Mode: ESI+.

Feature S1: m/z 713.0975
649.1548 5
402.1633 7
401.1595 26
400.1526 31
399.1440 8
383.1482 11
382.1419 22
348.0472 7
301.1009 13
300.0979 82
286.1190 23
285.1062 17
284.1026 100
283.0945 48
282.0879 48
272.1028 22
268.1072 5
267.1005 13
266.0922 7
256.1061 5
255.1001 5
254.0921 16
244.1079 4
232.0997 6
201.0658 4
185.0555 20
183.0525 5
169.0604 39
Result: Small ions: 169.0604 C7H9N2O3+. Candidate ion formulas, none certain: C20H27N8O17P2+, score 0.30. It comes off at 4.1 min.

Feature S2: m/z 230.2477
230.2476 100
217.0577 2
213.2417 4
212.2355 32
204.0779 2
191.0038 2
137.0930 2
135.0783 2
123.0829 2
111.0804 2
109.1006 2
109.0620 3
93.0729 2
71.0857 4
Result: Tentative composition C14H32NO+. It comes off at 4.1 min.

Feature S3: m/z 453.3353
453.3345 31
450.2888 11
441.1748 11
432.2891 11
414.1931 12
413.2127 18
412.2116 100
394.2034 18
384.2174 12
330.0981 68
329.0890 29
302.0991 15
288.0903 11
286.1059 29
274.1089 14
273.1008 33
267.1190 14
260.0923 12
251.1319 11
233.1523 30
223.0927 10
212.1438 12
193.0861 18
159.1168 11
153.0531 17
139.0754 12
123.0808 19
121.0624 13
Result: Small ions: 159.1168 C12H15+, 139.0754 C8H11O2+. It comes off at 4.1 min.

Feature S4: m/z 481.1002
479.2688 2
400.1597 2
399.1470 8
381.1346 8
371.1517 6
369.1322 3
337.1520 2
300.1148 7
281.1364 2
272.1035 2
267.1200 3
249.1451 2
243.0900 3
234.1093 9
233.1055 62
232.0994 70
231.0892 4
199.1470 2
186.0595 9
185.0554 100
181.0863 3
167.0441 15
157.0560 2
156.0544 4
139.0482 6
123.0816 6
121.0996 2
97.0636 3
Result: [M+H]+ of C23H20N4O4S2; a weak lead is CN1C(=O)C23SSC1(CO)C(=O)N2C1Nc2ccccc2C1(c1c[nH]c2ccccc12)C3O or something close to it. It comes off at 4.1 min.

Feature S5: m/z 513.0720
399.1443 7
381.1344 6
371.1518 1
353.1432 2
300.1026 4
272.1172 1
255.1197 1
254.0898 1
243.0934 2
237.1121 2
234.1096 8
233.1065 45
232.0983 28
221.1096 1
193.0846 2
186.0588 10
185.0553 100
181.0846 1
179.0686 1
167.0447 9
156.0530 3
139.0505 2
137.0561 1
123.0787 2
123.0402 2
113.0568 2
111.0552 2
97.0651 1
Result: Likely formula C23H20N4O4S3 ([M+H]+, ion C23H21N4O4S3+). It comes off at 4.2 min.
Peak assignments: 167.0447 C7H7N2O3+; 185.0553 C7H9N2O4+
Structure candidates for C23H20N4O4S3 [M+H]+, most likely first: 39% CN1C(=O)C23SSSC1(CO)C(=O)N2C1Nc2ccccc2C1(c1c[nH]c2ccccc12)C3O; 61% not listed

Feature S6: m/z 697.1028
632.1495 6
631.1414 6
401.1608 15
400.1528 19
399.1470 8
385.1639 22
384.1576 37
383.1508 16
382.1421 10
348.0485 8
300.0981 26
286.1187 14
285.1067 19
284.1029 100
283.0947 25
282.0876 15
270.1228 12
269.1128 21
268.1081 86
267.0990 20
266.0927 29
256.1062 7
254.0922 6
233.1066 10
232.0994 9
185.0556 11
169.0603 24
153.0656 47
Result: Small ions: 169.0603 C7H9N2O3+, 153.0656 C7H9N2O2+. Candidate ion formulas, none certain: C20H27N8O16P2+, score 0.24. It comes off at 4.3 min.

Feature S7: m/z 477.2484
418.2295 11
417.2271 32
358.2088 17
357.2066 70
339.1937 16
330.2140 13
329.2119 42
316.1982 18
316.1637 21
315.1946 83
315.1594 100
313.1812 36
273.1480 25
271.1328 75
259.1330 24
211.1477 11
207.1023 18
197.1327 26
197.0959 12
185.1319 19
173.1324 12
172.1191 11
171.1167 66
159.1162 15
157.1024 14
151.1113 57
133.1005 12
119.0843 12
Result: Tentative composition C26H37O8+. It comes off at 4.5 min.
Peak assignments: 119.0843 C9H11+; 133.1005 C10H13+; 151.1113 C10H15O+; 159.1162 C12H15+; 171.1167 C13H15+; 173.1324 C13H17+; 185.1319 C14H17+; 197.0959 C14H13O+; 197.1327 C15H17+; 211.1477 C16H19+; 259.1330 C16H19O3+; 271.1328 C17H19O3+; 273.1480 C17H21O3+; 315.1594 C19H23O4+ loss of C7H14O4; 315.1946 C20H27O3+ loss of C6H10O5; 339.1937 C22H27O3+ loss of C4H10O5; 417.2271 C24H33O6+ loss of C2H4O2

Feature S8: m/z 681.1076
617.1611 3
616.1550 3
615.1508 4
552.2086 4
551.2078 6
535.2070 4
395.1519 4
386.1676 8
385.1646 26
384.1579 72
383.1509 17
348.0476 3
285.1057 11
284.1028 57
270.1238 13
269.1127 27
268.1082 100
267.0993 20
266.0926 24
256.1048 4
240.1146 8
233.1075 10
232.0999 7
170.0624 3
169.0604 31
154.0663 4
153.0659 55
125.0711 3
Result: Small ions: 169.0604 C7H9N2O3+, 153.0659 C7H9N2O2+. It comes off at 4.6 min.

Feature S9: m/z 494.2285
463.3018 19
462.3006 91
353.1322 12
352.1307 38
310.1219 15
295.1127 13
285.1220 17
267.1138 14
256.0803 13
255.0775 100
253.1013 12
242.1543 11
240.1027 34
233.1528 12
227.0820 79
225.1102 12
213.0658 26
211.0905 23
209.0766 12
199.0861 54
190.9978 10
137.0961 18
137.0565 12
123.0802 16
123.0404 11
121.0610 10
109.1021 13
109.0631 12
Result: Small ions: 137.0961 C9H13O+. It comes off at 4.6 min.

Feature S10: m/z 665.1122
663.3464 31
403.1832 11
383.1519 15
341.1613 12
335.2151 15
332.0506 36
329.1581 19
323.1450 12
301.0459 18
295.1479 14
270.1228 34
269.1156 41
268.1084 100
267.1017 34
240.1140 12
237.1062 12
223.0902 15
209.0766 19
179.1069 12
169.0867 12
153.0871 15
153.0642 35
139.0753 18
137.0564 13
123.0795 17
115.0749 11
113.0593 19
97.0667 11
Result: Small ions: 139.0753 C8H11O2+, 115.0749 C6H11O2+, 113.0593 C6H9O2+. It comes off at 4.7 min.

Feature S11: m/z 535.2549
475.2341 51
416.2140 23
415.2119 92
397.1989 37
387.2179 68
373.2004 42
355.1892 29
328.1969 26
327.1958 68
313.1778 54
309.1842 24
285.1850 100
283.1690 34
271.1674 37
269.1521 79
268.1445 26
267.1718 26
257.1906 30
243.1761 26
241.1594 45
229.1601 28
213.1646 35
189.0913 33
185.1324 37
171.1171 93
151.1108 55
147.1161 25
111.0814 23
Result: Losses from the precursor: C6H10O5 to 373.2004. Small ions: 147.1161 C11H15+. It comes off at 4.7 min.

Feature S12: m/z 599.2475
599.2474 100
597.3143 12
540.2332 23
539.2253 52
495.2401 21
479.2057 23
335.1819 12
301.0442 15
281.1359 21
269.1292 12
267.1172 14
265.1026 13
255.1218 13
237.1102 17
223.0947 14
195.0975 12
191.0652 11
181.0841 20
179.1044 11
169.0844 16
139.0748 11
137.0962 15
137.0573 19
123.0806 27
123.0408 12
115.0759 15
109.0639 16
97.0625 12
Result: Losses from the precursor: C2H4O2 to 539.2253. Small ions: 137.0962 C9H13O+. It comes off at 4.7 min.

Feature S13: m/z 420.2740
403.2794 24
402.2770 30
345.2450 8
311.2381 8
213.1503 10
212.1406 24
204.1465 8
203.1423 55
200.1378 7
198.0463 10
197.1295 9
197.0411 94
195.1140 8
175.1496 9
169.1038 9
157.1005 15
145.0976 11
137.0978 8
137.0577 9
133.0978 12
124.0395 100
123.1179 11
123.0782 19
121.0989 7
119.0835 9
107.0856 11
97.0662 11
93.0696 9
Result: Tentative composition C24H38NO5+. It comes off at 4.9 min.

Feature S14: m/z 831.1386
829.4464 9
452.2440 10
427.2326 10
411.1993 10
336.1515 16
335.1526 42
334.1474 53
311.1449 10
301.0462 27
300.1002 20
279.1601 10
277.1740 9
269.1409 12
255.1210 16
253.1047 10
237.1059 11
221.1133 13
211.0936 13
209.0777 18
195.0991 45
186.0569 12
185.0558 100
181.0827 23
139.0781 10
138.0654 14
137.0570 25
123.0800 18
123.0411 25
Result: Small ions: 138.0654 C6H8N3O+. It comes off at 4.9 min.

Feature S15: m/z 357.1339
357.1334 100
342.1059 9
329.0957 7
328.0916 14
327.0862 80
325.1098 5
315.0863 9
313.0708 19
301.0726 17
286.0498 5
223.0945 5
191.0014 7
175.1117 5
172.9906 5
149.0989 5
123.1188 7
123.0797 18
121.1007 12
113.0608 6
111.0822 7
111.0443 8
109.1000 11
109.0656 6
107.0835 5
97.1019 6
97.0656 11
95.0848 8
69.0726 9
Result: Likely formula C20H20O6 ([M+H]+, ion C20H21O6+). It comes off at 5.0 min.
Peak assignments: 95.0848 C7H11+; 97.1019 C7H13+; 109.1000 C8H13+; 111.0443 C6H7O2+; 121.1007 C9H13+; 175.1117 C12H15O+ loss of C8H6O5; 313.0708 C17H13O6+ loss of C3H8; 315.0863 C17H15O6+ loss of C3H6; 327.0862 C18H15O6+ loss of C2H6; 357.1334 C20H21O6+ precursor

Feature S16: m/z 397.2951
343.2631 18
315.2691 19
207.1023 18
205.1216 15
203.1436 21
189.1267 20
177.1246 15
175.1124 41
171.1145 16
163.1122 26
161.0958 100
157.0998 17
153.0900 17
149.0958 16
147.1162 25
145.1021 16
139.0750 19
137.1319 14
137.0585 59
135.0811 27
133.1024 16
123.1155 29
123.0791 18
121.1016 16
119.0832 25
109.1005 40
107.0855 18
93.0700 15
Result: [M+H]+ of C23H40O5; a weak lead is Radiclonic acid, CCC(C)CC(C)CC(CO)CC(C)C=C(C)C=C(CC(C)C(=O)O)C(=O)O or something close to it. Likely class: Prenol lipids. It comes off at 5.0 min.
Peak assignments: 93.0700 C7H9+; 107.0855 C8H11+; 109.1005 C8H13+; 121.1016 C9H13+; 135.0811 C9H11O+; 137.0585 C8H9O2+; 137.1319 C10H17+; 139.0750 C8H11O2+; 147.1162 C11H15+; 149.0958 C10H13O+; 153.0900 C9H13O2+; 161.0958 C11H13O+; 163.1122 C11H15O+; 189.1267 C13H17O+; 205.1216 C13H17O2+ loss of C10H24O3; 343.2631 C23H35O2+ loss of 3 H2O
Structure candidates for C23H40O5 [M+H]+, most likely first: 40% Radiclonic acid, CCC(C)CC(C)CC(CO)CC(C)C=C(C)C=C(CC(C)C(=O)O)C(=O)O; 60% not listed

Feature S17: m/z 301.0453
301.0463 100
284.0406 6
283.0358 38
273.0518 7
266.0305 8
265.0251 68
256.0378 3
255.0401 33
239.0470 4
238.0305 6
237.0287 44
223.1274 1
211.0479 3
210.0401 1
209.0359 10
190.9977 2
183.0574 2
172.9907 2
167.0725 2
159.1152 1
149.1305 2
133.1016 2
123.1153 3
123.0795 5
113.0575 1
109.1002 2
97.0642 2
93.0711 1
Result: Likely formula C14H8N2O6 ([M+H]+, ion C14H9N2O6+). It comes off at 5.2 min.

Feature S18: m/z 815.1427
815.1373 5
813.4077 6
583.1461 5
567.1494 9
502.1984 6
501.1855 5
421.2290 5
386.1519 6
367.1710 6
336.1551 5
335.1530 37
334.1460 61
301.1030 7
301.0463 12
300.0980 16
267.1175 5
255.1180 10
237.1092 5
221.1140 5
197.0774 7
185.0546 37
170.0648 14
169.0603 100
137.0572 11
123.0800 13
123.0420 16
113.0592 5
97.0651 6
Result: Small ions: 169.0603 C7H9N2O3+, 97.0651 C6H9O+. It comes off at 5.2 min.

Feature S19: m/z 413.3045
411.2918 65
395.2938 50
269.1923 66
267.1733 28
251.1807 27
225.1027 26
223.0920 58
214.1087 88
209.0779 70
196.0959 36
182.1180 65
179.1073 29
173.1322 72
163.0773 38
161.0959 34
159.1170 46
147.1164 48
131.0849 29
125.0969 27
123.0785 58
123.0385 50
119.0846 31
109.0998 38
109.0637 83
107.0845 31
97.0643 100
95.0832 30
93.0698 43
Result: Losses from the precursor: H2O to 395.2938. Small ions: 173.1322 C13H17+, 159.1170 C12H15+, 147.1164 C11H15+, 131.0849 C10H11+, 97.0643 C6H9O+, 93.0698 C7H9+. It comes off at 6.2 min.

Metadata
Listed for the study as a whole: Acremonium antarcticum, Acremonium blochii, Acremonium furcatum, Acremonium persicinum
MS platform: impact HD
Preparation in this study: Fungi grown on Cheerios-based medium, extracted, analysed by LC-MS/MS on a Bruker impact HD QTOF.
Method: LC-MS/MS, Bruker impact HD
Medium: Cheerios-based medium
Project: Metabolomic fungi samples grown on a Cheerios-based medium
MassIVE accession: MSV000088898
